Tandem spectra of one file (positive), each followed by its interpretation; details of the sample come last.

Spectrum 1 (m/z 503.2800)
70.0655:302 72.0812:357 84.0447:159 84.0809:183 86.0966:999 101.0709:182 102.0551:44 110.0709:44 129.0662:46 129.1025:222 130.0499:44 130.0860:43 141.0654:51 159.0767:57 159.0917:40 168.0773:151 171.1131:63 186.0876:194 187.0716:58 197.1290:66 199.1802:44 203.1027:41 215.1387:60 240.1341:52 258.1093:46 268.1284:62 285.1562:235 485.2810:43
Small ions: 171.1131 C8H15N2O2+, 168.0773 C7H10N3O2+, 159.0767 C6H11N2O3+, 141.0654 C6H9N2O2+, 101.0709 C4H9N2O+, 86.0966 C5H12N+, 84.0809 C5H10N+, 84.0447 C4H6NO+, 72.0812 C4H10N+, 70.0655 C4H8N+. Commonly read as 86.0966 (leucine or isoleucine immonium), 84.0809 (lysine or pipecolate immonium), 84.0447 (glutamate or glutamine fragment), though other structures fit. No confident formula. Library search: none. Retention time: 1.4 min.

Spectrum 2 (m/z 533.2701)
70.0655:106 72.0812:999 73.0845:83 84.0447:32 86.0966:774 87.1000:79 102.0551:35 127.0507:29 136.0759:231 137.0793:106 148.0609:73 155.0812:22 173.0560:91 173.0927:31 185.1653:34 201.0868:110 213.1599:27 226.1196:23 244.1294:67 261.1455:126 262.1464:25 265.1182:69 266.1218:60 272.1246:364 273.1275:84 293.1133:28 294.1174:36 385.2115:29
Tentative composition C25H37N6O7+. Another ion of the same compound would help confirm this. Confidence 0.65. Retention time: 1.4 min.
Fragment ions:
  70.0655 C4H8N+
  72.0812 C4H10N+
  86.0966 C5H12N+
  136.0759 C8H10NO+
  148.0609 C5H10NO4+
  173.0560 C6H9N2O4+
  201.0868 C8H13N2O4+
  244.1294 C10H18N3O4+
  265.1182 C13H17N2O4+
  272.1246 C11H18N3O5+

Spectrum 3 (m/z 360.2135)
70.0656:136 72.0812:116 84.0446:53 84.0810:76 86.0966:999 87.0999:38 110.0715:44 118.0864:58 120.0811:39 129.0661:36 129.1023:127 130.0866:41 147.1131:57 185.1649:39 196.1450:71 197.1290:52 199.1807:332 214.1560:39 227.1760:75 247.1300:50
Ion C16H30N3O6+, likely [M+H]+ of C16H29N3O6; structure open. Confidence 0.96. Retention time: 1.4 min.
Ranked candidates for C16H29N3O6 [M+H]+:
  Ile-Ile-Asp, CCC(C)C(N)C(=O)NC(C(=O)NC(CC(=O)O)C(=O)O)C(C)CC 11%
  Ile-Leu-Asp, CCC(C)C(N)C(=O)NC(CC(C)C)C(=O)NC(CC(=O)O)C(=O)O 9%
  Leu-Ile-Asp, CCC(C)C(NC(=O)C(N)CC(C)C)C(=O)NC(CC(=O)O)C(=O)O 8%
  Leu-Leu-Asp, CC(C)CC(N)C(=O)NC(CC(C)C)C(=O)NC(CC(=O)O)C(=O)O 6%
  none of these 66%
Fragment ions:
  70.0656 C4H8N+
  72.0812 C4H10N+
  84.0446 C4H6NO+
  84.0810 C5H10N+
  86.0966 C5H12N+
  110.0715 C5H8N3+
  118.0864 C5H12NO2+
  130.0866 C6H12NO2+
  147.1131 C6H15N2O2+
  196.1450 C10H18N3O+ loss of C6H12O5
  197.1290 C10H17N2O2+ loss of C6H13NO4
  199.1807 C11H23N2O+ loss of C5H7NO5
  227.1760 C12H23N2O2+ loss of C4H7NO4
  247.1300 C10H19N2O5+ loss of C6H11NO

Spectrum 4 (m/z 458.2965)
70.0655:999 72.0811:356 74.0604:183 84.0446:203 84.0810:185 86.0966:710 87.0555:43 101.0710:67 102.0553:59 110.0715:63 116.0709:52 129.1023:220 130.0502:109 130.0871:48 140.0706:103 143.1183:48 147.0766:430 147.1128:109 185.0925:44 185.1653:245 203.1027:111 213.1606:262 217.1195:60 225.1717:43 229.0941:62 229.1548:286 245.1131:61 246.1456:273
Tentative composition C21H40N5O6+. Another ion of the same compound would help confirm this. Confidence 0.65. Retention time: 1.4 min.
Fragment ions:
  70.0655 C4H8N+
  72.0811 C4H10N+
  74.0604 C3H8NO+
  84.0446 C4H6NO+
  84.0810 C5H10N+
  86.0966 C5H12N+
  87.0555 C3H7N2O+
  101.0710 C4H9N2O+
  102.0553 C4H8NO2+
  110.0715 C5H8N3+
  116.0709 C5H10NO2+
  130.0502 C5H8NO3+
  130.0871 C6H12NO2+
  140.0706 C7H10NO2+
  143.1183 C7H15N2O+
  147.0766 C5H11N2O3+
  147.1128 C6H15N2O2+
  185.0925 C8H13N2O3+
  185.1653 C10H21N2O+
  203.1027 C8H15N2O4+
  213.1606 C11H21N2O2+
  217.1195 C9H17N2O4+
  225.1717 C11H21N4O+
  229.0941 C8H13N4O4+
  229.1548 C11H21N2O3+
  245.1131 C10H17N2O5+
  246.1456 C10H20N3O4+

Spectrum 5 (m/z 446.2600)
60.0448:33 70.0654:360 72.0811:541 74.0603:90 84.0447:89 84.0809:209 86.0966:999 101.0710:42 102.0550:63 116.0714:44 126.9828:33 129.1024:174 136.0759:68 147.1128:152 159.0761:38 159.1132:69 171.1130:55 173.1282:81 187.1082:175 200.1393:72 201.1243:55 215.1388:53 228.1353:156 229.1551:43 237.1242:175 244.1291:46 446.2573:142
Ion C19H36N5O7+, likely [M+H]+ of C19H35N5O7; structure open. This scan alone may not settle the call. Confidence 0.88. Retention time: 1.4 min.
Ranked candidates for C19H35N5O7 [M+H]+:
  CC(C)CC(NC(=O)C(CO)NC(=O)C(CCC(N)=O)NC(=O)C(N)C(C)C)C(=O)O (in silico) 8%
  CCC(C)C(NC(=O)C(CO)NC(=O)C(CCC(N)=O)NC(=O)C(N)C(C)C)C(=O)O (in silico) 4%
  none of these 88%
Fragment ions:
  70.0654 C4H8N+
  72.0811 C4H10N+
  74.0603 C3H8NO+
  84.0447 C4H6NO+
  84.0809 C5H10N+
  86.0966 C5H12N+
  101.0710 C4H9N2O+
  102.0550 C4H8NO2+
  116.0714 C5H10NO2+
  136.0759 C8H10NO+
  147.1128 C6H15N2O2+
  159.1132 C7H15N2O2+
  171.1130 C8H15N2O2+
  173.1282 C8H17N2O2+
  187.1082 C8H15N2O3+
  200.1393 C9H18N3O2+
  201.1243 C9H17N2O3+
  215.1388 C10H19N2O3+
  228.1353 C10H18N3O3+
  229.1551 C11H21N2O3+
  237.1242 C12H17N2O3+
  244.1291 C10H18N3O4+
  446.2573 precursor

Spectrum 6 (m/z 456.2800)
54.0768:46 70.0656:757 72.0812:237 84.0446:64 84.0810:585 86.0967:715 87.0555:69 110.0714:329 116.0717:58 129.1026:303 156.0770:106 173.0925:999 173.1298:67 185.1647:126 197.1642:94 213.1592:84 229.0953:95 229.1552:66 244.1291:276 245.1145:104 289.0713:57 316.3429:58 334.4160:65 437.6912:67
Tentative composition C21H38N5O6+. Confidence 0.65. Retention time: 1.4 min.
Fragment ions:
  70.0656 C4H8N+
  72.0812 C4H10N+
  84.0446 C4H6NO+
  84.0810 C5H10N+
  86.0967 C5H12N+
  87.0555 C3H7N2O+
  110.0714 C5H8N3+
  116.0717 C5H10NO2+
  156.0770 C6H10N3O2+
  173.0925 C7H13N2O3+
  185.1647 C10H21N2O+
  197.1642 C11H21N2O+
  213.1592 C11H21N2O2+
  229.1552 C11H21N2O3+
  244.1291 C10H18N3O4+
  245.1145 C10H17N2O5+

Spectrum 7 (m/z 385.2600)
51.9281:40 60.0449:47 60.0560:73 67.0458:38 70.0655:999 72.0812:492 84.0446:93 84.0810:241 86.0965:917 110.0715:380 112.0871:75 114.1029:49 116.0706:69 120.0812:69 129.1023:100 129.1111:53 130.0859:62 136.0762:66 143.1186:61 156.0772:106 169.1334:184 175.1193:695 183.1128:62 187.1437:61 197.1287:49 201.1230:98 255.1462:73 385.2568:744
Small ions: 156.0772 C6H10N3O2+, 143.1186 C7H15N2O+, 136.0762 C8H10NO+, 120.0812 C8H10N+, 116.0706 C5H10NO2+, 112.0871 C5H10N3+, 110.0715 C5H8N3+, 86.0965 C5H12N+, 84.0810 C5H10N+, 84.0446 C4H6NO+, 72.0812 C4H10N+, 70.0655 C4H8N+. Commonly read as 110.0715 (histidine immonium), 86.0965 (leucine or isoleucine immonium), 84.0810 (lysine or pipecolate immonium), though other structures fit. Ranked ion formulas (unconfirmed): C22H33N4O2+ (score 0.42, explains 93%). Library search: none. Retention time: 1.4 min.

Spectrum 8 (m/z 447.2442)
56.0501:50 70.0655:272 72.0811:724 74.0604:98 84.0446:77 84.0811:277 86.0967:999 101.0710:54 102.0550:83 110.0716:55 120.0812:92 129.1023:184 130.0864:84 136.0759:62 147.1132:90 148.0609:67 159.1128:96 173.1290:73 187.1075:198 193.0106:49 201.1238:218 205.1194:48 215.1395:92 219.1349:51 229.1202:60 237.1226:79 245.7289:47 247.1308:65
Ion C19H35N4O8+, likely [M+H]+ of C19H34N4O8; structure open. This scan alone may not settle the call. Confidence 0.80. Retention time: 1.5 min.
Ranked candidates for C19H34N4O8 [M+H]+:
  CCC(C)C(N)C(=O)NC(C(=O)NC(C(=O)NC(CC(=O)O)C(=O)O)C(C)C)C(C)O (in silico) 10%
  none of these 90%
Fragment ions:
  56.0501 C3H6N+
  70.0655 C4H8N+
  72.0811 C4H10N+
  74.0604 C3H8NO+
  84.0446 C4H6NO+
  84.0811 C5H10N+
  86.0967 C5H12N+
  101.0710 C4H9N2O+
  102.0550 C4H8NO2+
  110.0716 C5H8N3+
  120.0812 C8H10N+
  130.0864 C6H12NO2+
  136.0759 C8H10NO+
  147.1132 C6H15N2O2+
  148.0609 C5H10NO4+
  159.1128 C7H15N2O2+
  173.1290 C8H17N2O2+
  187.1075 C8H15N2O3+
  201.1238 C9H17N2O3+
  205.1194 C8H17N2O4+
  215.1395 C10H19N2O3+
  219.1349 C9H19N2O4+

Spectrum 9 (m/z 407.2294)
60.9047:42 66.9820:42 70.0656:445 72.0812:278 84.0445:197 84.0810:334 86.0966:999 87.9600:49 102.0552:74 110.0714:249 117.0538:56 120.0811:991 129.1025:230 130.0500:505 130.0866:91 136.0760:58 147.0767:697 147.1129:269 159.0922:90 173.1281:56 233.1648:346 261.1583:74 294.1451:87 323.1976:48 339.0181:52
Tentatively Leu-Phe-Gln, CC(C)CC(N)C(=O)NC(Cc1ccccc1)C(=O)NC(CCC(N)=O)C(=O)O or a related isomer (C20H30N4O5, [M+H]+). Class: Polypeptides. Confidence 0.53. Retention time: 1.5 min.
Ranked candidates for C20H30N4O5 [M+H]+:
  Leu-Phe-Gln, CC(C)CC(N)C(=O)NC(Cc1ccccc1)C(=O)NC(CCC(N)=O)C(=O)O 21%
  Ile-Phe-Gln, CCC(C)C(N)C(=O)NC(Cc1ccccc1)C(=O)NC(CCC(N)=O)C(=O)O 18%
  none of these 61%
Fragment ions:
  70.0656 C4H8N+
  72.0812 C4H10N+
  84.0445 C4H6NO+
  84.0810 C5H10N+
  86.0966 C5H12N+
  102.0552 C4H8NO2+
  110.0714 C5H8N3+
  120.0811 C8H10N+
  130.0500 C5H8NO3+
  130.0866 C6H12NO2+
  136.0760 C8H10NO+
  147.0767 C5H11N2O3+
  147.1129 C6H15N2O2+
  159.0922 C10H11N2+
  173.1281 C8H17N2O2+
  233.1648 C14H21N2O+ loss of C6H10N2O4
  294.1451 C14H20N3O4+ loss of C6H11NO
  323.1976 C17H27N2O4+ loss of C3H4N2O

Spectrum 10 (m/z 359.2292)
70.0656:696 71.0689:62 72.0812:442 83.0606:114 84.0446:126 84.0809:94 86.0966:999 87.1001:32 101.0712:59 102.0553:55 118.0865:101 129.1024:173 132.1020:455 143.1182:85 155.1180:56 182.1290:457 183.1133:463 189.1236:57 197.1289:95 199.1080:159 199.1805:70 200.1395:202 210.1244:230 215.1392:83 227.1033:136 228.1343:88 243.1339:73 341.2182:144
Tentatively Gln-Val-Leu, CC(C)CC(NC(=O)C(NC(=O)C(N)CCC(N)=O)C(C)C)C(=O)O or a related isomer (C16H30N4O5, [M+H]+). Confidence 0.51. Retention time: 1.5 min.
Ranked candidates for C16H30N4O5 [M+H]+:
  Gln-Val-Leu, CC(C)CC(NC(=O)C(NC(=O)C(N)CCC(N)=O)C(C)C)C(=O)O 18%
  Gln-Val-Ile, CCC(C)C(NC(=O)C(NC(=O)C(N)CCC(N)=O)C(C)C)C(=O)O 10%
  Gln-Leu-Val, CC(C)CC(NC(=O)C(N)CCC(N)=O)C(=O)NC(C(=O)O)C(C)C 5%
  none of these 67%
Fragment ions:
  70.0656 C4H8N+
  72.0812 C4H10N+
  83.0606 C4H7N2+
  84.0446 C4H6NO+
  84.0809 C5H10N+
  86.0966 C5H12N+
  101.0712 C4H9N2O+
  102.0553 C4H8NO2+
  118.0865 C5H12NO2+
  132.1020 C6H14NO2+
  143.1182 C7H15N2O+
  155.1180 C8H15N2O+
  182.1290 C9H16N3O+ loss of C7H15NO4
  183.1133 C9H15N2O2+ loss of C7H16N2O3
  189.1236 C8H17N2O3+ loss of C8H14N2O2
  197.1289 C10H17N2O2+ loss of C6H14N2O3
  199.1080 C9H15N2O3+ loss of C7H16N2O2
  199.1805 C11H23N2O+ loss of C5H8N2O4
  200.1395 C9H18N3O2+ loss of C7H13NO3
  210.1244 C10H16N3O2+ loss of C6H15NO3
  215.1392 C10H19N2O3+ loss of C6H12N2O2
  227.1033 C10H15N2O4+ loss of C6H16N2O
  228.1343 C10H18N3O3+ loss of C6H13NO2
  243.1339 C11H19N2O4+ loss of C5H12N2O
  341.2182 C16H29N4O4+ loss of H2O

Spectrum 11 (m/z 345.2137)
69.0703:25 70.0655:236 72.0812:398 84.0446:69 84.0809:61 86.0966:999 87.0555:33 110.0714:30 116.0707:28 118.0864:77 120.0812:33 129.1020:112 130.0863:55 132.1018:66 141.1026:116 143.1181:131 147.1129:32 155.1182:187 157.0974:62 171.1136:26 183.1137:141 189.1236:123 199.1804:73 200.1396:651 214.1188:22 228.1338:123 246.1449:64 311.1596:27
Tentatively Asn-Ile-Val, CCC(C)C(NC(=O)C(N)CC(N)=O)C(=O)NC(C(=O)O)C(C)C or a related isomer (C15H28N4O5, [M+H]+). Confidence 0.52. Retention time: 1.5 min.
Ranked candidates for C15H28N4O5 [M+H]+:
  Asn-Ile-Val, CCC(C)C(NC(=O)C(N)CC(N)=O)C(=O)NC(C(=O)O)C(C)C 29%
  Asn-Leu-Val, CC(C)CC(NC(=O)C(N)CC(N)=O)C(=O)NC(C(=O)O)C(C)C 7%
  none of these 64%
Fragment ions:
  70.0655 C4H8N+
  72.0812 C4H10N+
  84.0446 C4H6NO+
  84.0809 C5H10N+
  86.0966 C5H12N+
  118.0864 C5H12NO2+
  130.0863 C6H12NO2+
  132.1018 C6H14NO2+
  141.1026 C7H13N2O+
  143.1181 C7H15N2O+
  155.1182 C8H15N2O+ loss of C7H14N2O4
  157.0974 C7H13N2O2+ loss of C8H16N2O3
  183.1137 C9H15N2O2+ loss of C6H14N2O3
  189.1236 C8H17N2O3+ loss of C7H12N2O2
  199.1804 C11H23N2O+ loss of C4H6N2O4
  200.1396 C9H18N3O2+ loss of C6H11NO3
  228.1338 C10H18N3O3+ loss of C5H11NO2
  246.1449 C10H20N3O4+ loss of C5H9NO

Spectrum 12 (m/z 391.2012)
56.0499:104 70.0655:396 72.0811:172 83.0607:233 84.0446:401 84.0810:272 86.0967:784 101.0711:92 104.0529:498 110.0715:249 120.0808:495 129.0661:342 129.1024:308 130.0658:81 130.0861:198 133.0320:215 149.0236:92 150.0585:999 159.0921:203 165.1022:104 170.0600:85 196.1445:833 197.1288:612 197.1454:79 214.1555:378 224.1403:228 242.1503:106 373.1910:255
Tentatively Gln-Leu-Met, CSCCC(NC(=O)C(CC(C)C)NC(=O)C(N)CCC(N)=O)C(=O)O or a related isomer (C16H30N4O5S, [M+H]+). Class: Polypeptides. Confidence 0.52. Retention time: 1.5 min.
Ranked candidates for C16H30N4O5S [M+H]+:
  Gln-Leu-Met, CSCCC(NC(=O)C(CC(C)C)NC(=O)C(N)CCC(N)=O)C(=O)O 18%
  Gln-Ile-Met, CCC(C)C(NC(=O)C(N)CCC(N)=O)C(=O)NC(CCSC)C(=O)O 14%
  none of these 68%
Fragment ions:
  56.0499 C3H6N+
  70.0655 C4H8N+
  72.0811 C4H10N+
  83.0607 C4H7N2+
  84.0446 C4H6NO+
  84.0810 C5H10N+
  86.0967 C5H12N+
  101.0711 C4H9N2O+
  104.0529 C4H10NS+
  110.0715 C5H8N3+
  120.0808 C8H10N+
  129.0661 C5H9N2O2+
  130.0658 C9H8N+
  130.0861 C6H12NO2+
  133.0320 C5H9O2S+
  149.0236 C8H5O3+
  150.0585 C5H12NO2S+
  159.0921 C10H11N2+
  165.1022 C9H13N2O+
  196.1445 C10H18N3O+ loss of C6H13NO4S
  197.1288 C10H17N2O2+ loss of C6H14N2O3S
  214.1555 C10H20N3O2+ loss of C6H11NO3S
  224.1403 C11H18N3O2+ loss of C5H13NO3S
  242.1503 C11H20N3O3+ loss of C5H11NO2S
  373.1910 C16H29N4O4S+ loss of H2O

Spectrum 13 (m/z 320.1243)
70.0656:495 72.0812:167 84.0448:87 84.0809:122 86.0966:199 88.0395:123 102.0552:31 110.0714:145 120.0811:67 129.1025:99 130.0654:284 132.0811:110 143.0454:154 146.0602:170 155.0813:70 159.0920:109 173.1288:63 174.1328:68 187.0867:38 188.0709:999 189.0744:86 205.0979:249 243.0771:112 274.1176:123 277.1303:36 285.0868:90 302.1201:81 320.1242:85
Likely aspartyltryptophan, NC(CC(=O)O)C(=O)NC(Cc1c[nH]c2ccccc12)C(=O)O or a close isomer (C15H17N3O5, [M+H]+). Confidence 0.72. Retention time: 1.5 min.
Ranked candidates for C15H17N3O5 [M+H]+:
  aspartyltryptophan, NC(CC(=O)O)C(=O)NC(Cc1c[nH]c2ccccc12)C(=O)O 72%
  NC(CC(=O)NC(Cc1c[nH]c2ccccc12)C(=O)O)C(=O)O 3%
  none of these 25%
Fragment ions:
  70.0656 C4H8N+
  72.0812 C4H10N+
  84.0448 C4H6NO+
  84.0809 C5H10N+
  86.0966 C5H12N+
  88.0395 C3H6NO2+
  110.0714 C5H8N3+
  120.0811 C8H10N+
  130.0654 C9H8N+ loss of C6H10N2O5
  132.0811 C9H10N+ loss of C6H8N2O5
  143.0454 C5H7N2O3+ loss of C10H11NO2
  146.0602 C9H8NO+ loss of C6H10N2O4
  155.0813 C7H11N2O2+ loss of C8H7NO3
  159.0920 C10H11N2+ loss of C5H7NO5
  188.0709 C11H10NO2+ loss of C4H8N2O3
  205.0979 C11H13N2O2+ loss of C4H5NO3
  243.0771 C13H11N2O3+ loss of C2H7NO2
  285.0868 C15H13N2O4+ loss of H2O + NH3
  320.1242 precursor

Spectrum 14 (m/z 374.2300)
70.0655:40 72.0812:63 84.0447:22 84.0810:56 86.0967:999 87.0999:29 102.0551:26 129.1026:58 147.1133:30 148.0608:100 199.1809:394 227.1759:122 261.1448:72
Tentatively Ile-Ile-Glu, CCC(C)C(N)C(=O)NC(C(=O)NC(CCC(=O)O)C(=O)O)C(C)CC or a related isomer (C17H31N3O6, [M+H]+). Confidence 0.51. Retention time: 1.5 min.
Ranked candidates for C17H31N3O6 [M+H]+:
  Ile-Ile-Glu, CCC(C)C(N)C(=O)NC(C(=O)NC(CCC(=O)O)C(=O)O)C(C)CC 17%
  Leu-Leu-Glu, CC(C)CC(N)C(=O)NC(CC(C)C)C(=O)NC(CCC(=O)O)C(=O)O 10%
  Ile-Leu-Glu, CCC(C)C(N)C(=O)NC(CC(C)C)C(=O)NC(CCC(=O)O)C(=O)O 7%
  Leu-Ile-Glu, CCC(C)C(NC(=O)C(N)CC(C)C)C(=O)NC(CCC(=O)O)C(=O)O 5%
  none of these 61%
Fragment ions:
  72.0812 C4H10N+
  84.0810 C5H10N+
  86.0967 C5H12N+
  148.0608 C5H10NO4+
  199.1809 C11H23N2O+ loss of C6H9NO5
  227.1759 C12H23N2O2+ loss of C5H9NO4
  261.1448 C11H21N2O5+ loss of C6H11NO

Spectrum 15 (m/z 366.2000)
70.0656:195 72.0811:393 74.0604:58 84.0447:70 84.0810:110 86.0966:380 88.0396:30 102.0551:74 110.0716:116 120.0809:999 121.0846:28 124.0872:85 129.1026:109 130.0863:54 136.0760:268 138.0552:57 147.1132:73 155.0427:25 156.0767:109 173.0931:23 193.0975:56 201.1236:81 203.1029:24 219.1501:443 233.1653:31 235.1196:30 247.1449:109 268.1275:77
Tentative composition C16H29N3NaO5+. Another ion of the same compound would help confirm this. Confidence 0.69. Retention time: 1.5 min.
Fragment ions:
  70.0656 C4H8N+
  72.0811 C4H10N+
  74.0604 C3H8NO+
  84.0447 C4H6NO+
  84.0810 C5H10N+
  86.0966 C5H12N+
  102.0551 C4H8NO2+
  110.0716 C5H8N3+
  120.0809 C8H10N+
  124.0872 C6H10N3+
  130.0863 C6H12NO2+
  136.0760 C8H10NO+
  138.0552 C7H8NO2+
  147.1132 C6H15N2O2+
  156.0767 C6H10N3O2+
  193.0975 C10H13N2O2+ loss of C6H16NNaO3
  201.1236 C9H17N2O3+ loss of C7H12NNaO2
  219.1501 C13H19N2O+ loss of C3H10NNaO4
  247.1449 C14H19N2O2+ loss of C2H10NNaO3
  268.1275 C10H19N3NaO4+ loss of C6H10O

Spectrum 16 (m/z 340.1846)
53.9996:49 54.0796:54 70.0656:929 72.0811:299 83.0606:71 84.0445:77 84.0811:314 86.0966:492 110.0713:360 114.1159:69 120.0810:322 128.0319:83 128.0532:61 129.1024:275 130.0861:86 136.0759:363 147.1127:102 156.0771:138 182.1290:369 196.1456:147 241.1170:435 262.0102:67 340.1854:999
Ion C14H27N3NaO5+, likely [M+Na]+ of C14H27N3O5; structure open. Confidence 0.72. Retention time: 1.5 min.
Fragment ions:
  70.0656 C4H8N+
  72.0811 C4H10N+
  83.0606 C4H7N2+
  84.0445 C4H6NO+
  84.0811 C5H10N+
  86.0966 C5H12N+
  110.0713 C5H8N3+
  120.0810 C8H10N+
  128.0319 C3H7NNaO3+
  130.0861 C6H12NO2+
  136.0759 C8H10NO+
  147.1127 C6H15N2O2+ loss of C8H12NNaO3
  156.0771 C6H10N3O2+ loss of C8H17NaO3
  182.1290 C9H16N3O+ loss of C5H11NaO4
  196.1456 C10H18N3O+ loss of C4H9NaO4
  241.1170 C9H18N2NaO4+ loss of C5H9NO
  340.1854 precursor

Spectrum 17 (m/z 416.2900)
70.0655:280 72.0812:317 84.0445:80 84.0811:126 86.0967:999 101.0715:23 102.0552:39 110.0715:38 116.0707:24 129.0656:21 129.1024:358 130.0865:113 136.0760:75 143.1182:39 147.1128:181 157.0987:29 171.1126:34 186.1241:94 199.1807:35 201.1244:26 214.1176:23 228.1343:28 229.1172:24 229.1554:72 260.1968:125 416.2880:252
Small ions: 147.1128 C6H15N2O2+, 136.0760 C8H10NO+, 130.0865 C6H12NO2+, 86.0967 C5H12N+, 84.0811 C5H10N+, 84.0445 C4H6NO+, 72.0812 C4H10N+, 70.0655 C4H8N+. Commonly read as 86.0967 (leucine or isoleucine immonium), 70.0655 (proline immonium), though other structures fit. Ranked ion formulas (unconfirmed): C24H38N3O3+ (score 0.20, explains 97%). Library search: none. Retention time: 1.5 min.

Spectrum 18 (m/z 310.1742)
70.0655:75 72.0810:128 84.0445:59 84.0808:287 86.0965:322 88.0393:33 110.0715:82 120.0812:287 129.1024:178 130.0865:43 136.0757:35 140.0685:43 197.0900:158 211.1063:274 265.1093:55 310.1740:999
Ion C13H25N3NaO4+, likely [M+Na]+ of C13H25N3O4; structure open. Confidence 0.89. Retention time: 1.6 min.
Ranked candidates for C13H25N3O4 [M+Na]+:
  Ile-Gly-Val, CCC(C)C(N)C(=O)NCC(=O)NC(C(=O)O)C(C)C 13%
  none of these 87%
Fragment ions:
  70.0655 C4H8N+
  72.0810 C4H10N+
  84.0445 C4H6NO+
  84.0808 C5H10N+
  86.0965 C5H12N+
  88.0393 C3H6NO2+
  110.0715 C5H8N3+
  120.0812 C8H10N+ loss of C5H15N2NaO4
  130.0865 C6H12NO2+ loss of C7H13N2NaO2
  136.0757 C8H10NO+ loss of C5H15N2NaO3
  140.0685 C5H11NNaO2+ loss of C8H14N2O2
  197.0900 C7H14N2NaO3+ loss of C6H11NO
  211.1063 C8H16N2NaO3+ loss of C5H9NO
  310.1740 precursor

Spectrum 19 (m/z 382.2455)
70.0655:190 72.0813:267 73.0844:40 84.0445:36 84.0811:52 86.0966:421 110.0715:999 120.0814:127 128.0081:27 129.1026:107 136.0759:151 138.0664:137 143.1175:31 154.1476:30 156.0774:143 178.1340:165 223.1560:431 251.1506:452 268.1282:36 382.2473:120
Tentatively CCC(C)C(NC(=O)C(Cc1cnc[nH]1)NC(=O)C(N)CC(C)C)C(=O)O or a related isomer (C18H31N5O4, [M+H]+). Class: Polypeptides. Confidence 0.52. Retention time: 1.6 min.
Fragment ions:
  70.0655 C4H8N+
  72.0813 C4H10N+
  84.0811 C5H10N+
  86.0966 C5H12N+
  110.0715 C5H8N3+
  120.0814 C8H10N+
  136.0759 C8H10NO+
  138.0664 C6H8N3O+
  156.0774 C6H10N3O2+
  178.1340 C10H16N3+
  223.1560 C11H19N4O+ loss of C7H13NO3
  251.1506 C12H19N4O2+ loss of C6H13NO2
  382.2473 precursor

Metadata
Source: Mus musculus
Acquired on: Q Exactive
Preparation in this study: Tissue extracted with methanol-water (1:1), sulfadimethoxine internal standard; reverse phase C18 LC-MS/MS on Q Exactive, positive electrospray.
Run details: material: ileum; extract: methanol-water (1:1); method: reverse phase C18, positive ESI, Q Exactive
Data set: ABX 3D Mouse Plates 1-16
